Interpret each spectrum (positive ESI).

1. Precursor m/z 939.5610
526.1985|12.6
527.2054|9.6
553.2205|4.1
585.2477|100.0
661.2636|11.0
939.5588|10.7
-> Tentative composition C56H76N4NaO7+. This ion alone may not settle the call. tR 13.1 min.

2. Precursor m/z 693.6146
83.0857|4.3 C6H11+
97.1013|3.3 C7H13+
115.0866|2.5 C5H11N2O+
116.0707|23.3 C5H10NO2+
121.1012|2.3 C9H13+
237.2213|4.4 C16H29O+
306.2790|2.8 C20H36NO+
352.2849|56.1 C21H38NO3+
411.3582|7.2 C24H47N2O3+
693.6144|100.0 precursor
-> Ion C42H81N2O5+, likely [M+H]+ of C42H80N2O5; structure open. Class: Carboxylic acids and derivatives. A better scan would help confirm this. tR 13.0 min.
Candidates for C42H80N2O5 [M+H]+, with the chance of each: CCCCCCCCC=CCCCCCCCC(=O)OC(CCCCCCCCCC)CCCCCCCC(=O)NC(CCCN)C(=O)O, p=0.12; CCCCCCCCC=CCCCCCCCC(=O)OC(CCCCCCCCCCCCCCCC)CC(=O)NC(CCCN)C(=O)O (in silico), p=0.05; CCCCCCCCCCCCCCCC(CC(=O)NC(CCCN)C(=O)O)OC(=O)CCCCCCCCCC1CC1CCCCCC, p=0.04; something else, p=0.79

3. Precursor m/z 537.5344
281.2953|29.6 C18H37N2+
282.2794|100.0 C18H36NO+
299.3058|22.0 C18H39N2O+
537.5364|8.8 precursor
-> Likely N-[2-(hexadecanoylamino)ethyl]hexadecanamide, CCCCCCCCCCCCCCCC(=O)NCCNC(=O)CCCCCCCCCCCCCCC or a close isomer (C34H68N2O2, [M+H]+). Class: Fatty Acyls. tR 13.1 min.
Candidates for C34H68N2O2 [M+H]+, with the chance of each: N-[2-(hexadecanoylamino)ethyl]hexadecanamide, CCCCCCCCCCCCCCCC(=O)NCCNC(=O)CCCCCCCCCCCCCCC, p=0.73; 2-hexyl-N-[2-(2-hexyldecanoylamino)ethyl]decanamide, CCCCCCCCC(CCCCCC)C(=O)NCCNC(=O)C(CCCCCC)CCCCCCCC, p=0.04; something else, p=0.23

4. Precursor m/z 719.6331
81.0702|5.5 C6H9+
83.0858|3.4 C6H11+
95.0856|5.9 C7H11+
109.1014|3.3 C8H13+
116.0707|23.1 C5H10NO2+
263.2381|2.5 C18H31O+
332.2966|2.0 C22H38NO+
378.3006|49.7 C23H40NO3+
437.3739|7.3 C26H49N2O3+
632.4774|5.1
632.5714|4.6
645.6017|2.1
719.6320|100.0 precursor
-> Tentative composition C44H83N2O5+. tR 13.1 min.

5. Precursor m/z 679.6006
81.0701|2.8 C6H9+
83.0857|3.3 C6H11+
91.9039|1.3
95.0857|2.7 C7H11+
97.1012|3.1 C7H13+
109.1015|1.3 C8H13+
115.0866|5.6 C5H11N2O+
116.0707|23.0 C5H10NO2+
121.1013|2.1 C9H13+
135.1173|1.8 C10H15+
223.2054|1.6 C15H27O+
237.2226|2.1 C16H29O+
308.2960|1.8 C20H38NO+
324.2556|1.5
338.2691|17.1 C20H36NO3+
352.2848|31.4 C21H38NO3+
366.3004|1.9 C22H40NO3+
397.3439|3.8 C23H45N2O3+
411.3581|4.8 C24H47N2O3+
592.4582|4.2
679.5996|100.0 precursor
-> Tentative composition C41H79N2O5+. tR 12.9 min.
Candidates for C41H78N2O5 [M+H]+, with the chance of each: CCCCCCCCC=CCCCCCCCC(=O)OC(CCCCCCCCC)CCCCCCCC(=O)NC(CCCN)C(=O)O, p=0.13; CCCCCCCCC=CCCCCCCCC(=O)OC(CCCCCCCCCCCCCCC)CC(=O)NC(CCCN)C(=O)O (in silico), p=0.04; something else, p=0.83

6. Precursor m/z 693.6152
81.0700|2.4 C6H9+
83.0857|4.2 C6H11+
97.1013|3.7 C7H13+
115.0866|3.7 C5H11N2O+
116.0706|23.6 C5H10NO2+
121.1012|2.4 C9H13+
237.2214|4.2 C16H29O+
306.2791|2.3 C20H36NO+
352.2849|55.1 C21H38NO3+
411.3583|6.7 C24H47N2O3+
693.6144|100.0 precursor
-> Ion C42H81N2O5+, likely [M+H]+ of C42H80N2O5; structure open. Class: Carboxylic acids and derivatives. A better scan would help confirm this. tR 12.9 min.
Candidates for C42H80N2O5 [M+H]+, with the chance of each: CCCCCCCCC=CCCCCCCCC(=O)OC(CCCCCCCCCC)CCCCCCCC(=O)NC(CCCN)C(=O)O, p=0.12; CCCCCCCCC=CCCCCCCCC(=O)OC(CCCCCCCCCCCCCCCC)CC(=O)NC(CCCN)C(=O)O (in silico), p=0.05; CCCCCCCCCCCCCCCC(CC(=O)NC(CCCN)C(=O)O)OC(=O)CCCCCCCCCC1CC1CCCCCC, p=0.04; something else, p=0.79

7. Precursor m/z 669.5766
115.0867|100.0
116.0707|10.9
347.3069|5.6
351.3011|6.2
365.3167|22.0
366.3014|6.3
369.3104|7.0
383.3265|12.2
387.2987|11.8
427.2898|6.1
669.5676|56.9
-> Candidate ion formulas, none certain: C39H77N2O6+ 0.70. Top candidate: [M+H]+ of C39H76N2O6. Under C39H77N2O6+: fragment formulas: 383.3265 C22H43N2O3+, 369.3104 C21H41N2O3+, 366.3014 C22H40NO3+, 365.3167 C22H41N2O2+, 351.3011 C21H39N2O2+, 347.3069 C22H39N2O+, 116.0707 C5H10NO2+, 115.0867 C5H11N2O+. tR 13.0 min.

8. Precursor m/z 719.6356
81.0700|3.8 C6H9+
83.0859|2.4 C6H11+
95.0857|5.5 C7H11+
109.1016|3.9 C8H13+
116.0707|19.9 C5H10NO2+
263.2373|2.8 C18H31O+
332.2950|2.3 C22H38NO+
378.3008|49.0 C23H40NO3+
437.3742|6.2 C26H49N2O3+
632.4797|5.5
632.5729|3.4
719.6321|100.0 precursor
-> Tentative composition C44H83N2O5+. tR 13.1 min.

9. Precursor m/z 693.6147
83.0857|3.6 C6H11+
97.1012|3.1 C7H13+
116.0707|22.6 C5H10NO2+
121.1012|2.3 C9H13+
237.2214|4.2 C16H29O+
306.2794|2.5 C20H36NO+
352.2849|58.0 C21H38NO3+
411.3583|7.4 C24H47N2O3+
693.6144|100.0 precursor
-> Ion C42H81N2O5+, likely [M+H]+ of C42H80N2O5; structure open. Class: Carboxylic acids and derivatives. A better scan would help confirm this. tR 13.1 min.
Candidates for C42H80N2O5 [M+H]+, with the chance of each: CCCCCCCCC=CCCCCCCCC(=O)OC(CCCCCCCCCC)CCCCCCCC(=O)NC(CCCN)C(=O)O, p=0.04; CCCCCCCCCCCCCCCC(CC(=O)NC(CCCN)C(=O)O)OC(=O)CCCCCCCCCC1CC1CCCCCC, p=0.04; CCCCCCCCCC=CCCCCCCCC(=O)OC(CCCCCCCCC)CCCCCCCC(=O)NC(CCCN)C(=O)O, p=0.03; something else, p=0.89

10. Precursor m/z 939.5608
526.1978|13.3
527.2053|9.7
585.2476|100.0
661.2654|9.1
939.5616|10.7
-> Ion C56H76N4NaO7+, likely [M+Na]+ of C56H76N4O7; structure open. Class: Tetrapyrroles and derivatives. This ion alone may not settle the call. tR 13.0 min.

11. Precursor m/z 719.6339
81.0700|5.3 C6H9+
83.0858|2.2 C6H11+
93.0701|2.1 C7H9+
95.0857|4.1 C7H11+
109.1016|2.6 C8H13+
115.0868|3.0 C5H11N2O+
116.0707|19.9 C5H10NO2+
263.2382|2.4 C18H31O+
332.2966|2.4 C22H38NO+
378.3007|46.9 C23H40NO3+
437.3735|6.4 C26H49N2O3+
632.4948|3.7
632.5703|4.5
719.6320|100.0 precursor
-> Tentative composition C44H83N2O5+. tR 13.0 min.

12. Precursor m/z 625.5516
115.0867|100.0 C5H11N2O+
116.0707|10.3 C5H10NO2+
129.1022|5.9 C6H13N2O+
347.3051|6.8
351.3015|5.0 C21H39N2O2+
365.3168|23.9 C22H41N2O2+
366.3007|6.1 C22H40NO3+
383.3269|15.9 C22H43N2O3+
625.5512|37.2 precursor
-> Ion C37H73N2O5+, likely [M+H]+ of C37H72N2O5; structure open. Class: Carboxylic acids and derivatives. tR 13.0 min.
Candidates for C37H72N2O5 [M+H]+, with the chance of each: Ornithine-containing lipid, CC(C)CCCCCCCCCCCC(=O)OC(CCCCCCCCCCCC(C)C)CC(=O)NC(CCCN)C(=O)O, p=0.14; CCCCCCCCCCCCCCCC(=O)OC(CCCCCCCC)CCCCCCC(=O)NC(CCCN)C(=O)O, p=0.04; something else, p=0.82

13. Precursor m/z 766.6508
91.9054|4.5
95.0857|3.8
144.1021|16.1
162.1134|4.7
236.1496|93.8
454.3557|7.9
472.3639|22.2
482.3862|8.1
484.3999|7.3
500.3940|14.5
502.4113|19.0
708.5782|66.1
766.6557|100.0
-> Small ions: 162.1134 C7H16NO3+, 144.1021 C7H14NO2+. tR 12.9 min.

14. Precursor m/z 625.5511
115.0867|100.0 C5H11N2O+
116.0708|8.8 C5H10NO2+
347.3069|6.9
351.3013|8.8 C21H39N2O2+
365.3170|19.3 C22H41N2O2+
366.3000|6.1 C22H40NO3+
369.3119|7.1 C21H41N2O3+
383.3275|12.7 C22H43N2O3+
625.5524|34.7 precursor
-> Ion C37H73N2O5+, likely [M+H]+ of C37H72N2O5; structure open. Class: Carboxylic acids and derivatives. tR 13.1 min.
Candidates for C37H72N2O5 [M+H]+, with the chance of each: Ornithine-containing lipid, CC(C)CCCCCCCCCCCC(=O)OC(CCCCCCCCCCCC(C)C)CC(=O)NC(CCCN)C(=O)O, p=0.14; CCCCCCCCCCCCCCCC(=O)OC(CCCCCCCC)CCCCCCC(=O)NC(CCCN)C(=O)O, p=0.04; something else, p=0.82

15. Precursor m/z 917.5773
505.2213|6.0
521.2185|19.3 C31H29N4O4+
551.2672|16.1 C33H35N4O4+
552.2723|4.6
579.2608|100.0 C34H35N4O5+
581.2406|9.6 C33H33N4O6+
607.2547|14.8 C35H35N4O6+
623.2506|6.1 C35H35N4O7+
638.2740|25.5 C36H38N4O7+•
639.2820|90.5 C36H39N4O7+
917.5756|58.6 precursor
-> Ion C56H77N4O7+, likely [M+H]+ of C56H76N4O7; structure open. Class: Tetrapyrroles and derivatives. A better scan would help confirm this. tR 12.9 min.
Candidates for C56H76N4O7 [M+H]+, with the chance of each: C=Cc1c(C)c2cc3nc(c4c5nc(cc6[nH]c(cc1[nH]2)c(C)c6CC)C(C)=C5C(=O)OC4(OC)C(=O)OC)C(CCC(=O)OCC=C(C)CCCC(C)CCCC(C)CCCC(C)C)C3C, p=0.29; C=Cc1c2[nH]c(c1C)C=C1N=C(C(=C(O)C(=O)OC)C3=NC(=CC4=NC(=C2)C(C)=C4CC)C(C)=C3C(=O)OC)C(CCC(=O)OCC=C(C)CCCC(C)CCCC(C)CCCC(C)C)C1C, p=0.20; something else, p=0.51

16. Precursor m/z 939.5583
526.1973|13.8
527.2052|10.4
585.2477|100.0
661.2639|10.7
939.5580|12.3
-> Tentative composition C56H76N4NaO7+. This ion alone may not settle the call. tR 12.9 min.

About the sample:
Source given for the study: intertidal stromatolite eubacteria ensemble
Acquired on: Q Exactive
Preparation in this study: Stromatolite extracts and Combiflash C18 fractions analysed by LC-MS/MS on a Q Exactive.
Sample metadata: material: stromatolite; flag: 3; setting: intertidal pool
Title: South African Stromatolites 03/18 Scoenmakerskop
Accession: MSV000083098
